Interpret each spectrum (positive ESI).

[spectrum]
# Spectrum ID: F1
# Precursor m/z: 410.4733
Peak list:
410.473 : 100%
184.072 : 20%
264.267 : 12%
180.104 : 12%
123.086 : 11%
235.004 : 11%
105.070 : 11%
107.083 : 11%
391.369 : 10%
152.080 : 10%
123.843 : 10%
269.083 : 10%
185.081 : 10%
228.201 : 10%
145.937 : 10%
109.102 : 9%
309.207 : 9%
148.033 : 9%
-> Small ions: 109.102 C8H13+, 105.070 C8H9+. No formula scored well. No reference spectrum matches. tR 9.2 min.

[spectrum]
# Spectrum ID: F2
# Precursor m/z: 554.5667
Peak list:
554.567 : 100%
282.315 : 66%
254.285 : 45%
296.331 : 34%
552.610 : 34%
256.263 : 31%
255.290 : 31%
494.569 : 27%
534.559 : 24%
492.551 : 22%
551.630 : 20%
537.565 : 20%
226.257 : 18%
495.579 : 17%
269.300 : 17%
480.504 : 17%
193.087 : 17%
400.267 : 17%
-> Mass differences fit HF to 534.559. Formula candidates: C39H72N+ (score 0.23, explains 35%). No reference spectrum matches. tR 12.1 min.

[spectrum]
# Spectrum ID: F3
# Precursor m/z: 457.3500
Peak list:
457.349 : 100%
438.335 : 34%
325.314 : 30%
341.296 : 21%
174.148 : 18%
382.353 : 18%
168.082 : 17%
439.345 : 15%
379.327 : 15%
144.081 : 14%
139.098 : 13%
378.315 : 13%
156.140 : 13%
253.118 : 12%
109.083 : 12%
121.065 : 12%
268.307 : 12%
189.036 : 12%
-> Small ions: 144.081 C10H10N+. No formula scored well. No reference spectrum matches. tR 7.6 min.

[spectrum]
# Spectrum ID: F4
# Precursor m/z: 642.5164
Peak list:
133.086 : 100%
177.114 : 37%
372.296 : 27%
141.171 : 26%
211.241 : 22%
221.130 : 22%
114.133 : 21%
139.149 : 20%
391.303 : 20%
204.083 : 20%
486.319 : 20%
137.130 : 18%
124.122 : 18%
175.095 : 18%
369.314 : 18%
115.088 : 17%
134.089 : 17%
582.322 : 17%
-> Ion formula probably C33H72NO10+. Some main peaks are unassigned, so the spectrum may be mixed. tR 8.0 min.

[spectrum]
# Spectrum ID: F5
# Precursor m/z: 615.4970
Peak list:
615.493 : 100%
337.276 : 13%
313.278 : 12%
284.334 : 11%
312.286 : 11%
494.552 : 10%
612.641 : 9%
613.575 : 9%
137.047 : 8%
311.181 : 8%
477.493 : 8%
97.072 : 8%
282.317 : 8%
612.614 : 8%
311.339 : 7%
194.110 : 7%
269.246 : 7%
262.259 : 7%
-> Ion formula probably C37H68NaO5+. This ion alone may not settle the call. tR 11.8 min.

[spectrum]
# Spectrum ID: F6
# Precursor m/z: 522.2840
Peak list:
184.073 : 100% <C5H15NO4P+>
339.287 : 41% <C21H39O3+>
337.271 : 35%
185.074 : 17%
132.103 : 12%
338.271 : 10%
307.236 : 10%
104.111 : 10%
189.169 : 9%
339.355 : 9%
133.101 : 8% <C10H13+>
155.008 : 8%
173.016 : 8%
293.081 : 8%
121.100 : 8% <C9H13+>
151.147 : 8%
193.161 : 8%
352.283 : 8% <C21H38NO3+>
-> Ion formula probably C24H45NO9P+. Class: Glycerophospholipids. tR 5.8 min.

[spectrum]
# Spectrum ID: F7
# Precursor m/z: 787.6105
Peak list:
184.073 : 100% <C5H15NO4P+>
522.594 : 20% <C36H76N+>
124.084 : 14%
605.559 : 10%
536.580 : 9%
787.616 : 9% <C47H84N2O5P+ (precursor)>
337.280 : 8%
784.601 : 8%
538.602 : 8%
280.180 : 8%
322.076 : 7%
466.536 : 7% <C32H68N+>
229.151 : 7%
166.096 : 7%
167.095 : 7%
269.899 : 7%
125.132 : 7% <C9H17+>
187.104 : 7%
-> A weak lead: SM 42:6;O2, C47H85N2O6P, [M+H-H2O]+. tR 10.5 min.

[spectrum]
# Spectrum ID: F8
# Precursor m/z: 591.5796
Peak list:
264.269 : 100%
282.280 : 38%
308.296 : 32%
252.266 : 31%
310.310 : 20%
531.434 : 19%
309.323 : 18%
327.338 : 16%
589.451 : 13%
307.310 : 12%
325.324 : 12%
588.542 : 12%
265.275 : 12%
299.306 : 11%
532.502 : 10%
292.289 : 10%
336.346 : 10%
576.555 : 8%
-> Formula candidates: C38H75N2O2+ (score 0.24, explains 56%). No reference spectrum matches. tR 10.3 min.

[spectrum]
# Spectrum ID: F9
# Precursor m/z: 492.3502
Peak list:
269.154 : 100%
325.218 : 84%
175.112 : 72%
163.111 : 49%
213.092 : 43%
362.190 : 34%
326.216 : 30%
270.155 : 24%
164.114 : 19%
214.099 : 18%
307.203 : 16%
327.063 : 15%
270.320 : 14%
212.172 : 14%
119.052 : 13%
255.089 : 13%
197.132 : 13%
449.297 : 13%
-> Formula candidates: C29H50NO3S+ (score 0.29, explains 73%). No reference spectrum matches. tR 8.2 min.

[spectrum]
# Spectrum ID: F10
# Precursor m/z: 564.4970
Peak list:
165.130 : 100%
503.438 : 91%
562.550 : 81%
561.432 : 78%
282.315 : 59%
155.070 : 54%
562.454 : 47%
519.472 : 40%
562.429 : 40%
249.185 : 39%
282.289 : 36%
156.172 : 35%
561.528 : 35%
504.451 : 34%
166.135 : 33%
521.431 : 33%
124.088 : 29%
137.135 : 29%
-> Mass differences fit CH3NO to 519.472. No formula scored well. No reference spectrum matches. tR 10.2 min.

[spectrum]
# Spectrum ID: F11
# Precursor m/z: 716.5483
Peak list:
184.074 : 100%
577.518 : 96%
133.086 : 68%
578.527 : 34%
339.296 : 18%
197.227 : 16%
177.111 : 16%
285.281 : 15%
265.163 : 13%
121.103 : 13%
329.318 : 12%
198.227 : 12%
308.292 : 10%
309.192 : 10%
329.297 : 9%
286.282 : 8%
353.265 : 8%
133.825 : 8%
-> Small ions: 133.086 C6H13O3+. Commonly read as 133.086 (polyethylene glycol unit), though other structures fit. No formula scored well. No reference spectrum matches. tR 7.5 min.

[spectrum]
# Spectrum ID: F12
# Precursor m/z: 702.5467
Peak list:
184.074 : 100% <C5H15NO4P+>
339.291 : 25% <C24H37N+•>
373.203 : 12%
62.016 : 11%
311.265 : 11%
371.260 : 11% <C24H35O3+>
370.326 : 10%
564.554 : 10%
125.138 : 9%
343.230 : 8%
134.087 : 8%
133.081 : 8%
208.009 : 8%
340.293 : 8%
294.311 : 7%
324.300 : 7%
115.129 : 7%
632.532 : 7%
-> Ion formula probably C39H77NO7P+. Class: Glycerophospholipids. This scan alone may not settle the call. tR 7.6 min.

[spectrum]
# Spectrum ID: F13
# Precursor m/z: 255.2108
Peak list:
131.085 : 100% <C10H11+>
173.132 : 34% <C13H17+>
143.087 : 32%
129.071 : 19%
128.063 : 18% <C10H8+•>
185.132 : 14% <C14H17+>
142.071 : 13%
132.088 : 13%
170.111 : 12%
117.067 : 12%
115.055 : 9%
92.058 : 8%
94.025 : 8%
181.096 : 8%
157.096 : 8%
132.046 : 7%
134.104 : 7%
183.101 : 7%
-> Ion formula probably C19H27+. tR 6.9 min.

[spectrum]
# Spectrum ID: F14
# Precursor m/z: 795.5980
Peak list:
184.074 : 100% <C5H15NO4P+>
185.078 : 13%
653.561 : 12%
656.576 : 9%
249.258 : 9% <C18H33+>
121.106 : 8%
319.081 : 8%
795.600 : 8% <C45H84N2O7P+ (precursor)>
126.056 : 8%
606.551 : 8%
399.221 : 8%
433.338 : 7%
341.294 : 7% <C23H37N2+>
44.945 : 7%
104.109 : 7%
526.326 : 7% <C28H49NO6P+>
737.624 : 7%
334.863 : 7%
-> A weak lead: SM 40:5;O3, C45H83N2O7P, [M+H]+. tR 8.7 min.

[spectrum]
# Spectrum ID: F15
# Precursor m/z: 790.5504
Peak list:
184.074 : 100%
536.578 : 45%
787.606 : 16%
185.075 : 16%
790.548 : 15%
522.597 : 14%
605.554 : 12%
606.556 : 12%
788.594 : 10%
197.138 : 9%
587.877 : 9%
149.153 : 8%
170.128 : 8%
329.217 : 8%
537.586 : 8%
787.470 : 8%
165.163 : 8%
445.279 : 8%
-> Small ions: 170.128 C8H16N3O+, 165.163 C12H21+. No formula scored well. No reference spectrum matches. tR 10.5 min.

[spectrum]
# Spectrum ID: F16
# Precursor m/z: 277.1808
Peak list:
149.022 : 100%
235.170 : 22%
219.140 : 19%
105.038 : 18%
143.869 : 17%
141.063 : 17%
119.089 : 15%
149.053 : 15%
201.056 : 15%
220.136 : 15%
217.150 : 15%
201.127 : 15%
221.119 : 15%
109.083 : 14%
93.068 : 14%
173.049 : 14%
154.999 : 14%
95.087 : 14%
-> Ion formula probably C17H25O3+. Some main peaks are unassigned, so the spectrum may be mixed. tR 6.5 min.

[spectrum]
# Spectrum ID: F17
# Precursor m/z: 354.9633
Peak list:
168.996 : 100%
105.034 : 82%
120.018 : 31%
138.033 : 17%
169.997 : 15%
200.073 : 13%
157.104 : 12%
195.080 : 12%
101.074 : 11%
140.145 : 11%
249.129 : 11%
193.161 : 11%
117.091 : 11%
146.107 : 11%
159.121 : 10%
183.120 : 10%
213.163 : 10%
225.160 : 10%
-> Ion formula probably C14H12BrO4S+. Some main peaks are unassigned, so the spectrum may be mixed. tR 4.7 min.

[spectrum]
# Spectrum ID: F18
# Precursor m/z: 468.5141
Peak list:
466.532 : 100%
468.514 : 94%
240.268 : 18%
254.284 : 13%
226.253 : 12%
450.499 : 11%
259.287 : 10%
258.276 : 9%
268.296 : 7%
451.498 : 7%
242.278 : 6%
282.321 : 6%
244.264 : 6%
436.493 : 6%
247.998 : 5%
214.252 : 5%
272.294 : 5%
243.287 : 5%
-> Ion formula probably C31H66NO+. tR 11.6 min.

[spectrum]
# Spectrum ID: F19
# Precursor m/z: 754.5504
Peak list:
184.073 : 100% <C5H15NO4P+>
613.565 : 16% <C40H73N2O2+>
337.267 : 12%
372.304 : 11%
573.490 : 10%
614.562 : 10%
363.297 : 10%
696.457 : 10%
146.983 : 9% <C4H4O4P+>
754.547 : 9% <C41H77N3O7P+ (precursor)>
697.454 : 9%
134.092 : 8% <C4H12N3O2+>
215.150 : 8%
509.044 : 8%
185.077 : 8%
289.300 : 7%
695.446 : 7%
145.097 : 7% <C6H13N2O2+>
-> A weak lead: SM 36:6;O3, C41H73N2O7P, [M+NH4]+. tR 8.0 min.

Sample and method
Source given for the study: Pseudomonas aeruginosa group
MS platform: maXis
Study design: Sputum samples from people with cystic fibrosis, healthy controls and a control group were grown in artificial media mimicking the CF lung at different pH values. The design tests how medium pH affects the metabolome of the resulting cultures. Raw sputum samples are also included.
Material: sputum culture in artificial CF medium
Setting: pH 5.5
Health: cystic fibrosis
Study: WinCF pH Experiments
Tags: cystic fibrosis
Accession: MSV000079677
